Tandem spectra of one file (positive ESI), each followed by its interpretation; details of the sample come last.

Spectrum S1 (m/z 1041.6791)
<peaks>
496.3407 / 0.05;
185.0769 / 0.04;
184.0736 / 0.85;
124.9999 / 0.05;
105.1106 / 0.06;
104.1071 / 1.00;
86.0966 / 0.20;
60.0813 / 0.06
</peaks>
Fragments with one fitting formula: 104.1071 C5H14NO+, 86.0966 C5H12N+, 60.0813 C3H10N+. Commonly read as 104.1071 (choline), though other structures fit. Elutes at 306 s.

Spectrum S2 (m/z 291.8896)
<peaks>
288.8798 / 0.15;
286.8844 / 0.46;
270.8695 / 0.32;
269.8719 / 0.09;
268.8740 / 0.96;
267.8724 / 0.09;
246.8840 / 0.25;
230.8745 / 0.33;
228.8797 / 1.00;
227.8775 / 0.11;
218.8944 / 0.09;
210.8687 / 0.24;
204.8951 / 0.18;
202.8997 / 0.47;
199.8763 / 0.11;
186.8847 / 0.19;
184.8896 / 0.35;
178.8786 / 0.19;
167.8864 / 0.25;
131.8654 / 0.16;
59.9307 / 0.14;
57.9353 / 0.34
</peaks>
Likely inorganic or metal-containing ion. Elutes at 495 s.

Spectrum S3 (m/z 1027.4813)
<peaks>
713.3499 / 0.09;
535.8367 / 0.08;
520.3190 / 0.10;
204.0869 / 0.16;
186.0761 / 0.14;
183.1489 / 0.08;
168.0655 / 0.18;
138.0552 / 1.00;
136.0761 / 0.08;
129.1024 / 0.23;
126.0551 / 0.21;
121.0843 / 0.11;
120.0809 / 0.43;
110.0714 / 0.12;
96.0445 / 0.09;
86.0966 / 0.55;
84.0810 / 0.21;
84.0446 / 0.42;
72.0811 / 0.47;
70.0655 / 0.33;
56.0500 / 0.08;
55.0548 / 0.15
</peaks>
Fragments with one fitting formula: 168.0655 C8H10NO3+, 138.0552 C7H8NO2+, 136.0761 C8H10NO+, 129.1024 C6H13N2O+, 126.0551 C6H8NO2+, 120.0809 C8H10N+, 110.0714 C5H8N3+, 96.0445 C5H6NO+, 86.0966 C5H12N+, 84.0810 C5H10N+, 84.0446 C4H6NO+, 72.0811 C4H10N+, 70.0655 C4H8N+, 56.0500 C3H6N+, 55.0548 C4H7+. Commonly read as 120.0809 (phenylalanine immonium), 86.0966 (leucine or isoleucine immonium), 84.0810 (lysine or pipecolate immonium), though other structures fit. Elutes at 273 s.

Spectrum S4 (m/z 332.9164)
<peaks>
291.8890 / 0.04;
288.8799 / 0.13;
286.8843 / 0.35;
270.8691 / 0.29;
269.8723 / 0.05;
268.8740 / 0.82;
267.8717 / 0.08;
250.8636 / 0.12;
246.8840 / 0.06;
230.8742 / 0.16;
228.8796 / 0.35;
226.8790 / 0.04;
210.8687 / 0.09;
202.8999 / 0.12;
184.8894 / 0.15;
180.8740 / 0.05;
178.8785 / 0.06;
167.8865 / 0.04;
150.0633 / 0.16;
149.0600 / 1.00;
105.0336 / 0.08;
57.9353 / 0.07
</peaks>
Likely inorganic or metal-containing ion. Elutes at 495 s.

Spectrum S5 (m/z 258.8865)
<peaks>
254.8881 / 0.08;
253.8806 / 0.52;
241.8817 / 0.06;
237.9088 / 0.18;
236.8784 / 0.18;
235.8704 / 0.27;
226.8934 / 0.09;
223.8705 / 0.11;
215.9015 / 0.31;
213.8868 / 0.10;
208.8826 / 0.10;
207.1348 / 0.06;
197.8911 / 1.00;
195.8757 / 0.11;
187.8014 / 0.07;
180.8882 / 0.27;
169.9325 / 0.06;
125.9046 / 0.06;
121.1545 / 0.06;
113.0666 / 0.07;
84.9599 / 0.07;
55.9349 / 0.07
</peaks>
Likely inorganic or metal-containing ion. Elutes at 587 s.

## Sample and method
Organism: Mus musculus
Instrument: Q Exactive
Study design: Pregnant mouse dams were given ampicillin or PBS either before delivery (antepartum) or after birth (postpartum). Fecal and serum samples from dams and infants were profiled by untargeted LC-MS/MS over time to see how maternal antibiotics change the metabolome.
Method: C18 positive mode DDA Q Exactive
Material: serum
Study: Maternal Infant Mouse Antibiotics
